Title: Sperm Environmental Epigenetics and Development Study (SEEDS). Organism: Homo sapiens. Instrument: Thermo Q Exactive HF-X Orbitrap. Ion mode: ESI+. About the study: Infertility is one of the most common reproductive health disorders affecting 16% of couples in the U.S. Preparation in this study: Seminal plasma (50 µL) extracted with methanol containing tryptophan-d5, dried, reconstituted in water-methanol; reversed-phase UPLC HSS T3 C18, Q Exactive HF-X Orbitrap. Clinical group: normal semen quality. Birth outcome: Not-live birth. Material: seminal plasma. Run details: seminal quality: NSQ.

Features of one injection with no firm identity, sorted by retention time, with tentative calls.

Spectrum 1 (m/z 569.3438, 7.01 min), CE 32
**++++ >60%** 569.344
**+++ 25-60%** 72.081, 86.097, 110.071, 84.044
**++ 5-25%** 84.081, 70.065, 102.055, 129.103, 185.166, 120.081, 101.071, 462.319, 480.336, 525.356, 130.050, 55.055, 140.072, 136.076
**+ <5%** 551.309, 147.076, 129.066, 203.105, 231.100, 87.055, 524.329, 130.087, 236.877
By mass alone: 147.076 C5H11N2O3+, 136.076 C8H10NO+, 130.087 C6H12NO2+, 130.050 C5H8NO3+, 129.103 C6H13N2O+, 129.066 C5H9N2O2+, 120.081 C8H10N+, 110.071 C5H8N3+, 102.055 C4H8NO2+, 101.071 C4H9N2O+, 86.097 C5H12N+, 84.081 C5H10N+, 84.044 C4H6NO+, 72.081 C4H10N+, 70.065 C4H8N+, 55.055 C4H7+. Often a marker: 120.081 (phenylalanine immonium), 110.071 (histidine immonium), 86.097 (leucine or isoleucine immonium); isomers are possible. No confident formula. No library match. The spectrum may be mixed.

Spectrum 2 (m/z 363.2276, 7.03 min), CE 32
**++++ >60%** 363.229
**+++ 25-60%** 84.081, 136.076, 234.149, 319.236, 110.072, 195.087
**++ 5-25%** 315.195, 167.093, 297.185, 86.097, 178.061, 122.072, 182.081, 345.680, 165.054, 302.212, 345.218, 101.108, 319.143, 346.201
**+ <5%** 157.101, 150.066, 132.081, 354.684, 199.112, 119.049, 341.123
Tentative composition C20H31N2O4+. Estimated probability 0.61. The spectrum may be mixed.
Assigned peaks: 363.229 C20H31N2O4+ (precursor); 346.201 C20H28NO4+ (loss of NH3); 345.218 C20H29N2O3+ (loss of H2O); 302.212 C19H28NO2+ (loss of CH3NO2); 234.149 C14H20NO2+ (loss of C6H11NO2); 199.112 C14H15O+ (loss of C6H16N2O3); 182.081 C9H12NO3+ (loss of C11H19NO); 165.054 C9H9O3+ (loss of C11H22N2O); 157.101 C12H13+; 136.076 C8H10NO+; 132.081 C9H10N+; 119.049 C8H7O+; 101.108 C5H13N2+; 86.097 C5H12N+; 84.081 C5H10N+

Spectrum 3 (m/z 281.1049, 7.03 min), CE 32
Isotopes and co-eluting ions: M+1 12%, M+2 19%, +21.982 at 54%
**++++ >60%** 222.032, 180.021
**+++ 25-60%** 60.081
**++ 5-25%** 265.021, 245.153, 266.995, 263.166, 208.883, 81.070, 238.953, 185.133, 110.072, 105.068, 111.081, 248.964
Ion C14H18ClN2O2+, likely [M]+ of C14H18ClN2O2; structure open. Estimated probability 0.80.
Assigned peaks: 222.032 C11H9ClNO2+ (loss of C3H9N); 185.133 C14H17+ (loss of HClN2O2); 180.021 C9H7ClNO+ (loss of C5H11NO); 111.081 C7H11O+ (loss of C7H7ClN2O); 81.070 C6H9+; 60.081 C3H10N+
Candidates for C14H18ClN2O2 [M]+, with the chance of each: C[N+](C)(C)C(Cc1c[nH]c2ccc(Cl)cc12)C(=O)O (in silico), p=0.07; C[N+](C)(C)C(Cc1c[nH]c2c(Cl)cccc12)C(=O)O (in silico), p=0.05; other, p=0.88

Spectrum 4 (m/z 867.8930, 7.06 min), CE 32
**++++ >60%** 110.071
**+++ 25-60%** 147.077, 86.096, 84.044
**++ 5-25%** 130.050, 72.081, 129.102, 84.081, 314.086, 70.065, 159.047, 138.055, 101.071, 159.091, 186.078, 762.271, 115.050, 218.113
By mass alone: 159.091 C10H11N2+, 147.077 C5H11N2O3+, 138.055 C7H8NO2+, 130.050 C5H8NO3+, 129.102 C6H13N2O+, 115.050 C4H7N2O2+, 110.071 C5H8N3+, 101.071 C4H9N2O+, 86.096 C5H12N+, 84.081 C5H10N+, 84.044 C4H6NO+, 72.081 C4H10N+, 70.065 C4H8N+. Often a marker: 110.071 (histidine immonium), 86.096 (leucine or isoleucine immonium), 84.081 (lysine or pipecolate immonium); isomers are possible. No confident formula. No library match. The spectrum may be mixed.

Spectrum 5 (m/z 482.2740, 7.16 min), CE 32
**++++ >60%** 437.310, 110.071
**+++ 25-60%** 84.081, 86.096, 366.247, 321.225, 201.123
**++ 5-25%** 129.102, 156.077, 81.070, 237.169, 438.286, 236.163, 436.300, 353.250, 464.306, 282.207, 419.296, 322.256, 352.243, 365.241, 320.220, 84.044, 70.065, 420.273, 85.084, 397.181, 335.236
By mass alone: 156.077 C6H10N3O2+, 129.102 C6H13N2O+, 110.071 C5H8N3+, 86.096 C5H12N+, 84.081 C5H10N+, 84.044 C4H6NO+, 81.070 C6H9+, 70.065 C4H8N+. Often a marker: 110.071 (histidine immonium), 86.096 (leucine or isoleucine immonium), 84.081 (lysine or pipecolate immonium); isomers are possible. No confident formula. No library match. The spectrum may be mixed.

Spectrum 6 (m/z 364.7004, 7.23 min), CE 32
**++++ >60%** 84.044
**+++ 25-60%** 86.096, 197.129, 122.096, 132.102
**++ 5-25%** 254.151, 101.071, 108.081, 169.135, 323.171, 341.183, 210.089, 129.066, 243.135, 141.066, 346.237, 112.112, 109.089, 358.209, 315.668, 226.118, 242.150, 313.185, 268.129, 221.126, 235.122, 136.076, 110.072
By mass alone: 141.066 C6H9N2O2+, 136.076 C8H10NO+, 132.102 C6H14NO2+, 129.066 C5H9N2O2+, 122.096 C8H12N+, 112.112 C7H14N+, 110.072 C5H8N3+, 108.081 C7H10N+, 101.071 C4H9N2O+, 86.096 C5H12N+, 84.044 C4H6NO+. Often a marker: 86.096 (leucine or isoleucine immonium), 84.044 (glutamate or glutamine fragment); isomers are possible. No confident formula. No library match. The spectrum may be mixed.

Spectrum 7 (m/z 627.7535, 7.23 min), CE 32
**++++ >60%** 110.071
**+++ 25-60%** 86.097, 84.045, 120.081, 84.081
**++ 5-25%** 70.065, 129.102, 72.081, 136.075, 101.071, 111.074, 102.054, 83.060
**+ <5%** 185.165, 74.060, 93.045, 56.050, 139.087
By mass alone: 136.075 C8H10NO+, 129.102 C6H13N2O+, 120.081 C8H10N+, 110.071 C5H8N3+, 101.071 C4H9N2O+, 86.097 C5H12N+, 84.081 C5H10N+, 84.045 C4H6NO+, 83.060 C4H7N2+, 72.081 C4H10N+, 70.065 C4H8N+. Often a marker: 120.081 (phenylalanine immonium), 110.071 (histidine immonium), 86.097 (leucine or isoleucine immonium); isomers are possible. No confident formula. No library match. The spectrum may be mixed.

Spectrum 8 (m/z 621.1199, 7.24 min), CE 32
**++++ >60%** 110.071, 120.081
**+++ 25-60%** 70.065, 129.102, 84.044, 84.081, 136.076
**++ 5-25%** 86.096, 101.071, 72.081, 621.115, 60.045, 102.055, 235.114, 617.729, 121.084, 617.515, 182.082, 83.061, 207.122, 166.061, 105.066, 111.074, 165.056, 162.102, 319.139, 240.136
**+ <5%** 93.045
By mass alone: 136.076 C8H10NO+, 129.102 C6H13N2O+, 120.081 C8H10N+, 110.071 C5H8N3+, 105.066 C3H9N2O2+, 102.055 C4H8NO2+, 101.071 C4H9N2O+, 86.096 C5H12N+, 84.081 C5H10N+, 84.044 C4H6NO+, 83.061 C4H7N2+, 72.081 C4H10N+, 70.065 C4H8N+, 60.045 C2H6NO+. Often a marker: 136.076 (tyrosine immonium), 120.081 (phenylalanine immonium), 110.071 (histidine immonium); isomers are possible. No confident formula. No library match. The spectrum may be mixed.
